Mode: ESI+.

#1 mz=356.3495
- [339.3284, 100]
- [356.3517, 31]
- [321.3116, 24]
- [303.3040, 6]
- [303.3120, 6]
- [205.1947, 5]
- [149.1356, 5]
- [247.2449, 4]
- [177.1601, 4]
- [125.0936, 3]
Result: Ion formula probably C18H42N7+. Much of the strong signal is not assigned to this ion. tR 5.0 min.

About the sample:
This injection: run type: pooled QC; method: positive mode QTOF lipidomics
Project: Metabolomics Workbench ST000678 - GNPS - Functional genomics study on Non Alcoholic fatty liver disease (NAFLD)
